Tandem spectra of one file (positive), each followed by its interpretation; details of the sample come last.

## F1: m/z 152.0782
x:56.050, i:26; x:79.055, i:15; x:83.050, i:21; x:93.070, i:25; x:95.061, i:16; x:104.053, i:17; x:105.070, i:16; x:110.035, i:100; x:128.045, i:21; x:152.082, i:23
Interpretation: By mass alone: 83.050 C5H7O+, 56.050 C3H6N+. Formula: undetermined. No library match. RT = 154 s

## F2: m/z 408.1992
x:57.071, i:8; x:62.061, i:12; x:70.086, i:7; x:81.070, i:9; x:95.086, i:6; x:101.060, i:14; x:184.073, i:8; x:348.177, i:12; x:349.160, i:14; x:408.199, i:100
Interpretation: By mass alone: 101.060 C5H9O2+, 95.086 C7H11+, 81.070 C6H9+, 62.061 C2H8NO+, 57.071 C4H9+. Formula: undetermined. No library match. RT = 162 s

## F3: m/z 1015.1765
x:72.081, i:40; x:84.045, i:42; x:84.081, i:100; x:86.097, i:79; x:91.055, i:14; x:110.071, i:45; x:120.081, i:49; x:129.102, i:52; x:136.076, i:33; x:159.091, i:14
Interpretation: By mass alone: 129.102 C6H13N2O+, 120.081 C8H10N+, 110.071 C5H8N3+, 86.097 C5H12N+, 84.081 C5H10N+. Formula: undetermined. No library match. RT = 156 s

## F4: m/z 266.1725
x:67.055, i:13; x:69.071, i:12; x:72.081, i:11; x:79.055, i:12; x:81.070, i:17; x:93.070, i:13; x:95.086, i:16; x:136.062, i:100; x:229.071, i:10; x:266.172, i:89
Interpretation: Ion formula C13H25NNaO3+; adduct and structure open. Another ion of the same compound would help confirm this. RT = 157 s

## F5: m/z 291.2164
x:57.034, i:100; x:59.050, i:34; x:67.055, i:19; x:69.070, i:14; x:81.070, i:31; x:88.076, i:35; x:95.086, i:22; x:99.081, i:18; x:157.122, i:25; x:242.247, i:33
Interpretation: Tentatively the lipid MG 12:0;O (C15H30O5, [M+H]+). Confidence 0.58. RT = 161 s

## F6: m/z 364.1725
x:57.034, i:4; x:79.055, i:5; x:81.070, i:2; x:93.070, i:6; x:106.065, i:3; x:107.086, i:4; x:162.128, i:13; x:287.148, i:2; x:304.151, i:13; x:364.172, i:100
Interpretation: Precursor loses C2H4O2 to 304.151. Assigned ions: 162.128 C11H16N+, 93.070 C7H9+. C17H27NNaO6+; most likely C17H27NO6 as [M+Na]+. No structure assigned. Confidence 0.73. RT = 165 s

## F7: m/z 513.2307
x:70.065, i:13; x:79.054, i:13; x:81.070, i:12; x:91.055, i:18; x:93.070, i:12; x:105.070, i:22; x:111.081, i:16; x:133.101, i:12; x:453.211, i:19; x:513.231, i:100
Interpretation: Precursor loses C2H4O2 to 453.211. By mass alone: 111.081 C7H11O+, 105.070 C8H9+, 91.055 C7H7+, 79.054 C6H7+, 70.065 C4H8N+. Formula: undetermined. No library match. RT = 161 s

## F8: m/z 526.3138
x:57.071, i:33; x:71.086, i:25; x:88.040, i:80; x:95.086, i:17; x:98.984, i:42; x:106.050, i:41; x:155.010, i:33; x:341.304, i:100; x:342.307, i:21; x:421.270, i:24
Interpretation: Main product ions: 106.050 C3H8NO3+, 98.984 H4O4P+, 88.040 C3H6NO2+. Ion formula C24H49NO9P+; adduct and structure open. Likely class: Glycerophospholipids. Confidence 1.00. RT = 166 s

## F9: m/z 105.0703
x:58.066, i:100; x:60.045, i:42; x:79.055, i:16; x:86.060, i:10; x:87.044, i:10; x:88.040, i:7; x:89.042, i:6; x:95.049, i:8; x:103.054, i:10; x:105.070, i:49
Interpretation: Ion formula probably C8H9+. A better scan would help confirm this. Some main peaks are unassigned, so the spectrum may be mixed. RT = 157 s

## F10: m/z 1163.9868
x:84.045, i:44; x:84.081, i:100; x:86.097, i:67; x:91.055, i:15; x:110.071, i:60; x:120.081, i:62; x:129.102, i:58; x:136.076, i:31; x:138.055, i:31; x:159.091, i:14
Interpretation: By mass alone: 129.102 C6H13N2O+, 120.081 C8H10N+, 110.071 C5H8N3+, 86.097 C5H12N+, 84.081 C5H10N+. Formula: undetermined. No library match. RT = 155 s

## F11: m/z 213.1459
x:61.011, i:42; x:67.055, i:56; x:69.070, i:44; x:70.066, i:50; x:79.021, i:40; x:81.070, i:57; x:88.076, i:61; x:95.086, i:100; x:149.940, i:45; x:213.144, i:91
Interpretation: Formula: undetermined. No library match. RT = 159 s

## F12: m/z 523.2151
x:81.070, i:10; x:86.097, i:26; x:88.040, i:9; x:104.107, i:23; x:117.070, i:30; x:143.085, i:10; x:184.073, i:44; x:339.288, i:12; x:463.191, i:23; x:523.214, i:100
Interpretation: By mass alone: 143.085 C11H11+, 117.070 C9H9+, 104.107 C5H14NO+, 86.097 C5H12N+, 81.070 C6H9+. Tentative formulas, best first: C21H35N2O13+ (score 0.18, explains 87%). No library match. RT = 163 s

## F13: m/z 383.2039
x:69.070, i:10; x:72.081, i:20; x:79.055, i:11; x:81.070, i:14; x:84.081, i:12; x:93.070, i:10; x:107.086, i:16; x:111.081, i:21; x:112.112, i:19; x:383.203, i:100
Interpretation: Ion formula probably C16H27N6O5+. The call may need more than this one scan. Confidence 0.54. RT = 158 s

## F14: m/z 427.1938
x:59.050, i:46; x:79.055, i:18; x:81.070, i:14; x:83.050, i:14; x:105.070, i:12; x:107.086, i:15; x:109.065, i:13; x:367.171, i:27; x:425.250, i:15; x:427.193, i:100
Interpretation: By mass alone: 107.086 C8H11+, 83.050 C5H7O+, 81.070 C6H9+, 79.055 C6H7+, 59.050 C3H7O+. Formula: undetermined. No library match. RT = 158 s

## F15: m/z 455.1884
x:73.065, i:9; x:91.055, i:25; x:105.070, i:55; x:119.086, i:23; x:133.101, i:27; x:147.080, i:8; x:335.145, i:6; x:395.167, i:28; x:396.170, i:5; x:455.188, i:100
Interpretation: Assigned ions: 133.101 C10H13+, 105.070 C8H9+, 91.055 C7H7+. C20H32NaO10+; most likely C20H32O10 as [M+Na]+. No structure assigned. Confidence 0.81. RT = 165 s

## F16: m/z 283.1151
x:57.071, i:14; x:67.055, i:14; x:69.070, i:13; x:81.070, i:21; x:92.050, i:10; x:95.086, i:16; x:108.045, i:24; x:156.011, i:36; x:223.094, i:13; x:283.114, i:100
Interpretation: Precursor loses C2H4O2 to 223.094. Ion formula probably C12H20NaO6+. Another ion of the same compound would help confirm this. Confidence 0.63. RT = 159 s

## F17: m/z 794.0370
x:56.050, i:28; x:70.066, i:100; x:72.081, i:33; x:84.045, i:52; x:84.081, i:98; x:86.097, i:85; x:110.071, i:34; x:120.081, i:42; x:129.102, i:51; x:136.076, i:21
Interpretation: By mass alone: 120.081 C8H10N+, 86.097 C5H12N+, 84.081 C5H10N+, 84.045 C4H6NO+, 70.066 C4H8N+. Formula: undetermined. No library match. RT = 157 s

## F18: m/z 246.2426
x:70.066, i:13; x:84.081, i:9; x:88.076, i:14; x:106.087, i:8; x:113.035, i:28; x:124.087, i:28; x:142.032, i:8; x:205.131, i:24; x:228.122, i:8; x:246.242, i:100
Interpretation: Ion formula C14H32NO2+; adduct and structure open. A better scan would help confirm this. RT = 155 s

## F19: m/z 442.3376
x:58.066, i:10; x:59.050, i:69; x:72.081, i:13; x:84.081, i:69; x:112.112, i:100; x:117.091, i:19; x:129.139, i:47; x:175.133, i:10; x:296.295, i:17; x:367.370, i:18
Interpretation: By mass alone: 129.139 C7H17N2+, 117.091 C6H13O2+, 112.112 C7H14N+, 84.081 C5H10N+, 59.050 C3H7O+. Tentative formulas, best first: C22H44N5O4+ (score 0.12, explains 84%). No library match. RT = 158 s

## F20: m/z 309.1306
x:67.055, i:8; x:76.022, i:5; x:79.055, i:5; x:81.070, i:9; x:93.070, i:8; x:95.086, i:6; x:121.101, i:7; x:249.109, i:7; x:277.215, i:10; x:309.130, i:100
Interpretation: Precursor loses C2H4O2 to 249.109. By mass alone: 121.101 C9H13+, 95.086 C7H11+, 93.070 C7H9+, 81.070 C6H9+, 67.055 C5H7+. Formula: undetermined. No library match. RT = 158 s

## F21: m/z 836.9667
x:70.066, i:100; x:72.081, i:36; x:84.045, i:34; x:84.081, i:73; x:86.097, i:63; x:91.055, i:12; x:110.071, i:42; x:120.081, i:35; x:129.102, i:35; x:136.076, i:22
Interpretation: By mass alone: 110.071 C5H8N3+, 86.097 C5H12N+, 84.081 C5H10N+, 72.081 C4H10N+, 70.066 C4H8N+. Formula: undetermined. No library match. RT = 156 s

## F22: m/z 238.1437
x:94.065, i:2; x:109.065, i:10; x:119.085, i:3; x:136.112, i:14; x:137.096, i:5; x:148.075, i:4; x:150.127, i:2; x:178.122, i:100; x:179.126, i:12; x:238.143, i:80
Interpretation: Precursor loses C2H4O2 to 178.122. Peaks explained: 178.122 C11H16NO+, 137.096 C9H13O+, 136.112 C9H14N+, 109.065 C7H9O+. C13H20NO3+; most likely C13H19NO3 as [M+H]+. No structure assigned. Confidence 0.87. RT = 163 s

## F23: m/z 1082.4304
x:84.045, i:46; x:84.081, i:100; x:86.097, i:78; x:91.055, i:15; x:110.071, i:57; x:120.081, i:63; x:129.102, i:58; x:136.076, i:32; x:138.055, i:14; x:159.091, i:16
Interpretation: By mass alone: 129.102 C6H13N2O+, 120.081 C8H10N+, 110.071 C5H8N3+, 86.097 C5H12N+, 84.081 C5H10N+. Formula: undetermined. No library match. RT = 156 s

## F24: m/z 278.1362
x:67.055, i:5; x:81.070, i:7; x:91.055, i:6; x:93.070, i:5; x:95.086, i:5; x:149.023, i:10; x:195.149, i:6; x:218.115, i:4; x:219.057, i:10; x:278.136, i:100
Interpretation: Precursor loses C2H4O2 to 218.115. By mass alone: 95.086 C7H11+, 93.070 C7H9+, 91.055 C7H7+, 81.070 C6H9+, 67.055 C5H7+. Formula: undetermined. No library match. RT = 162 s

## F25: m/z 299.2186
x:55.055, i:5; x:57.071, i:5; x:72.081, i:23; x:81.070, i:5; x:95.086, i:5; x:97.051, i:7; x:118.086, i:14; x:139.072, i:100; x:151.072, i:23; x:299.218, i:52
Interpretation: By mass alone: 97.051 C3H5N4+, 95.086 C7H11+, 72.081 C4H10N+, 57.071 C4H9+, 55.055 C4H7+. Formula: undetermined. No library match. RT = 154 s

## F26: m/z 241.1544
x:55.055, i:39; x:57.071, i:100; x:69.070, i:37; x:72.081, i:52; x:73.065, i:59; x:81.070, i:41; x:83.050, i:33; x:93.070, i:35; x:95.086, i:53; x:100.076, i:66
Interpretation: Assigned ions: 100.076 C5H10NO+, 73.065 C4H9O+, 57.071 C4H9+. Ion formula probably C12H21N2O3+. Confidence 0.88. RT = 156 s

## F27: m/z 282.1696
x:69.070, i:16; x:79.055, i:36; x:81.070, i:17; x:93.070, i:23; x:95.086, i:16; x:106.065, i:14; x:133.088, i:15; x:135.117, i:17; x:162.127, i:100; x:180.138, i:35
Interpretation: C15H24NO4+; most likely C15H23NO4 as [M+H]+. No structure assigned. Likely class: Carboxylic acids and derivatives. Confidence 0.82. RT = 166 s

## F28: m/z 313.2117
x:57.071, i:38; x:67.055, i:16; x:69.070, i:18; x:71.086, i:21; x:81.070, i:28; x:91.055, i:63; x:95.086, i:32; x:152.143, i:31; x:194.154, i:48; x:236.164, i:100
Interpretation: C16H29N2O4+; most likely C16H25NO4 as [M+NH4]+. No structure assigned. Another ion of the same compound would help confirm this. Confidence 0.79. RT = 165 s

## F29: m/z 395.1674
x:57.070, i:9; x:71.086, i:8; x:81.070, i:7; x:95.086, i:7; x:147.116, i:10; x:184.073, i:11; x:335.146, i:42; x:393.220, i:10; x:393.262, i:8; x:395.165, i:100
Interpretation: By mass alone: 95.086 C7H11+, 81.070 C6H9+, 71.086 C5H11+, 57.070 C4H9+. Formula: undetermined. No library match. RT = 163 s

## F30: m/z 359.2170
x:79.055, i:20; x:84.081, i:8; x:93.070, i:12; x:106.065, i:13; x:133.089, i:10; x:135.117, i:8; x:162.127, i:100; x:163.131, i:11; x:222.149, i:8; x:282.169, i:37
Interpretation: Ion formula probably C17H31N2O6+. Another ion of the same compound would help confirm this. Confidence 0.73. RT = 165 s

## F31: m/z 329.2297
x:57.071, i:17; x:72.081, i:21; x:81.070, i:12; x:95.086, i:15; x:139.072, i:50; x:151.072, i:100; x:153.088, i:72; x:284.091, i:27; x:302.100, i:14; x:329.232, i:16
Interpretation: By mass alone: 95.086 C7H11+, 81.070 C6H9+, 72.081 C4H10N+, 57.071 C4H9+. Formula: undetermined. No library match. RT = 155 s

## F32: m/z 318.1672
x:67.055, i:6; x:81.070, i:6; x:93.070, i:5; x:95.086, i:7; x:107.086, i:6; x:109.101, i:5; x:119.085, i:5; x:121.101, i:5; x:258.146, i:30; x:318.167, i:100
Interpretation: Fragments: 95.086 C7H11+, 81.070 C6H9+. C16H25NNaO4+; most likely C16H25NO4 as [M+Na]+. No structure assigned. Confidence 0.85. RT = 164 s

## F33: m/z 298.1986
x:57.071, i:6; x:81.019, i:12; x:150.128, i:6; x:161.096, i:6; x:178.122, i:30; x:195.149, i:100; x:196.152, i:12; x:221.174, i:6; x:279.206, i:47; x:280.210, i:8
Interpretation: Ion formula probably C14H29NNaO4+. Another ion of the same compound would help confirm this. Some main peaks are unassigned, so the spectrum may be mixed. RT = 161 s

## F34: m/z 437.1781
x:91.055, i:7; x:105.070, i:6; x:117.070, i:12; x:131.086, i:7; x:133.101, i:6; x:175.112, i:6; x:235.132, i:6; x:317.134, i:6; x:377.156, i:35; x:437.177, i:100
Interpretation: Assigned ions: 131.086 C10H11+, 117.070 C9H9+, 91.055 C7H7+. C20H30NaO9+; most likely C20H30O9 as [M+Na]+. No structure assigned. Confidence 0.96. RT = 160 s

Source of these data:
Mass spectrometer: Q Exactive Plus
Sample metadata: method: C8 column, positive mode, Q Exactive Plus; run type: blank
Project: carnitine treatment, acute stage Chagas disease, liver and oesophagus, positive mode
